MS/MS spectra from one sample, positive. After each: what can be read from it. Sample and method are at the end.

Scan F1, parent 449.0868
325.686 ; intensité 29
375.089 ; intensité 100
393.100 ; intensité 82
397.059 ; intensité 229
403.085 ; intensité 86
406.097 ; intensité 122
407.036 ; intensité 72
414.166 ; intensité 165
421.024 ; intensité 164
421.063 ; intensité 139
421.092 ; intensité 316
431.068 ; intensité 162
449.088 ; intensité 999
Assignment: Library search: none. No confident formula. Neutral losses: CO to 421.092, C3H6 to 407.036, C2H2O3 to 375.089. Eluted at 2.0 min.

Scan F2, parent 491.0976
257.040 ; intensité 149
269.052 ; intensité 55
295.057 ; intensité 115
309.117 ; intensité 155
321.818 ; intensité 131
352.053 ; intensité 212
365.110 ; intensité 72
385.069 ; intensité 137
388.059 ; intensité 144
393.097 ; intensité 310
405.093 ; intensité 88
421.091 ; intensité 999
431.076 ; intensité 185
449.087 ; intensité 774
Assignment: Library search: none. No confident formula. Neutral losses: C2H2O to 449.087, C2H4O2 to 431.076. Eluted at 2.1 min.

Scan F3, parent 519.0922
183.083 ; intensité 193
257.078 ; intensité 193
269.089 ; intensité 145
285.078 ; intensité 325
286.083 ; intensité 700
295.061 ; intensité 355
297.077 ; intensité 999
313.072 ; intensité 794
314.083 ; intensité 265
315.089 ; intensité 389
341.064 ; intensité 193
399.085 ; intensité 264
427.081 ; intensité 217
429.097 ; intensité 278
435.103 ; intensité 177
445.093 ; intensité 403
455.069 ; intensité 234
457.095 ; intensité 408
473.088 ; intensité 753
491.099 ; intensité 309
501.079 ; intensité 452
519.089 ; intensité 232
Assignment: Best ion formula, uncertain: C27H19O11+. Confidence 0.59. Eluted at 2.5 min.
Annotated peaks: 257.078 = C15H13O4+; 295.061 = C17H11O5+; 297.077 = C17H13O5+; 313.072 = C17H13O6+; 341.064 = C18H13O7+; 399.085 = C24H15O6+; 427.081 = C25H15O7+; 429.097 = C25H17O7+; 435.103 = C24H19O8+; 445.093 = C25H17O8+; 457.095 = C26H17O8+; 473.088 = C26H17O9+; 491.099 = C26H19O10+; 501.079 = C27H17O10+; 519.089 = C27H19O11+ (precursor)
Chance of each structure for C27H18O11 [M+H]+: O=C(O)Cc1c(-c2ccc3c(c2)OCCO3)oc2cc(O)c3c(=O)c(O)c(-c4ccc(O)c(O)c4)oc3c12 (14%); something else (86%)

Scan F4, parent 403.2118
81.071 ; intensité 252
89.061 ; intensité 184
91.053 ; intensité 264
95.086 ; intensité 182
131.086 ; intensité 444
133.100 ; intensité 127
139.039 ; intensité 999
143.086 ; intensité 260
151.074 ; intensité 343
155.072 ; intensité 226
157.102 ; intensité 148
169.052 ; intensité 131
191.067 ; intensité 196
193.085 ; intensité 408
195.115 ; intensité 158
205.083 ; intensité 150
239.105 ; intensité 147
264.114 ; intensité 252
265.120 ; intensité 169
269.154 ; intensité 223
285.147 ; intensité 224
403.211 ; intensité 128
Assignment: [M+H]+ of C23H30O6; best candidate, uncertain: Citreoviridin, COc1cc(=O)oc(C=CC=CC=CC(C)=CC2(C)OC(C)C(C)(O)C2O)c1C. Confidence 0.63. Eluted at 2.6 min.
Annotated peaks: 81.071 = C6H9+; 91.053 = C7H7+; 95.086 = C7H11+; 131.086 = C10H11+; 133.100 = C10H13+; 139.039 = C7H7O3+; 143.086 = C11H11+; 151.074 = C9H11O2+; 157.102 = C12H13+; 193.085 = C11H13O3+; 195.115 = C15H15+; 205.083 = C12H13O3+; 239.105 = C16H15O2+; 269.154 = C18H21O2+; 285.147 = C18H21O3+; 403.211 = C23H31O6+ (precursor)
Chance of each structure for C23H30O6 [M+H]+: Citreoviridin, COc1cc(=O)oc(C=CC=CC=CC(C)=CC2(C)OC(C)C(C)(O)C2O)c1C (63%); Citreoviridin 1b, COc1cc(C=CC=CC=CC(C)=CC2(C)OC(C)C(C)(O)C2O)oc(=O)c1C (12%); COc1cc(=O)oc(C2(C)OC2C(C)=CC(C)=CC2(C)OC(C)C3(C)OC23)c1C (5%); something else (20%)

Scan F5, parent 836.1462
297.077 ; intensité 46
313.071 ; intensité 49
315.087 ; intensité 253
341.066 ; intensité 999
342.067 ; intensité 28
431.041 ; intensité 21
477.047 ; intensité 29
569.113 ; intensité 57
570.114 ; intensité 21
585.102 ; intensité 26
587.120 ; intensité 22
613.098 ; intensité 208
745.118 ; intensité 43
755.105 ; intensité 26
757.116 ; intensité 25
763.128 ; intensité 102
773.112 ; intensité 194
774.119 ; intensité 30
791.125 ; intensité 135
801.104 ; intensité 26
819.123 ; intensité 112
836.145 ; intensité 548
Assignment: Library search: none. No confident formula. Neutral losses: NH3 to 819.123, CH3NO to 791.125. Eluted at 2.6 min.

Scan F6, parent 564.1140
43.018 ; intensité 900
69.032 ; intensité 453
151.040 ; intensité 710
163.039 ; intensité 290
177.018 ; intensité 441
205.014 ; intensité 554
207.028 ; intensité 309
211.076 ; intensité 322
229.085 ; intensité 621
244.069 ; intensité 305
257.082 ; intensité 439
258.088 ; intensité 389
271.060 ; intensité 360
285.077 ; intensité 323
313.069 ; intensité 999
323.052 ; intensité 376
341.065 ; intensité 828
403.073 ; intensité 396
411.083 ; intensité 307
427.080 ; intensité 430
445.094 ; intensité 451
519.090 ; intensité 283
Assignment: Ion formula C28H22NO12+; adduct and structure open. A better scan would help confirm this. Confidence 0.94. Eluted at 2.7 min.
Annotated peaks: 43.018 = C2H3O+; 69.032 = C4H5O+; 151.040 = C8H7O3+; 163.039 = C9H7O3+; 177.018 = C9H5O4+; 207.028 = C10H7O5+; 211.076 = C14H11O2+; 229.085 = C14H13O3+; 271.060 = C15H11O5+; 285.077 = C16H13O5+; 313.069 = C17H13O6+; 341.065 = C18H13O7+; 411.083 = C25H15O6+; 427.080 = C25H15O7+; 445.094 = C25H17O8+; 519.090 = C27H19O11+

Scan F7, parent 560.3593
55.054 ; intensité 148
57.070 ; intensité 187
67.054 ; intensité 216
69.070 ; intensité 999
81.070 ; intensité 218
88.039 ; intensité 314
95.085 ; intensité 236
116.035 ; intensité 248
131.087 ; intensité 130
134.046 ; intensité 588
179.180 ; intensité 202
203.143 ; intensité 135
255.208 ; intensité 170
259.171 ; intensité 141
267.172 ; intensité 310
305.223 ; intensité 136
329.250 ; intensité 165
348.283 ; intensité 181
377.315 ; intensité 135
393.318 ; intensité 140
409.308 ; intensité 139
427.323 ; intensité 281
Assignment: C32H50NO7+; most likely C32H49NO7 as [M+H]+. No structure assigned. A better scan would help confirm this. Confidence 0.87. Eluted at 3.1 min.
Annotated peaks: 55.054 = C4H7+; 57.070 = C4H9+; 67.054 = C5H7+; 69.070 = C5H9+; 81.070 = C6H9+; 88.039 = C3H6NO2+; 95.085 = C7H11+; 116.035 = C4H6NO3+; 131.087 = C10H11+; 134.046 = C4H8NO4+; 179.180 = C13H23+; 203.143 = C14H19O+; 255.208 = C19H27+; 259.171 = C17H23O2+; 267.172 = C19H23O+; 305.223 = C23H29+; 329.250 = C22H33O2+; 409.308 = C28H41O2+

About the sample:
Organism or sample type: Penicillium phoeniceum
MS platform: 6545 Q-TOF LC/MS
Medium: CY90
Extract: diluted in acetonitrile
Strain: CBS 249.31
Time: 11 days
Genotype: wild type
Study: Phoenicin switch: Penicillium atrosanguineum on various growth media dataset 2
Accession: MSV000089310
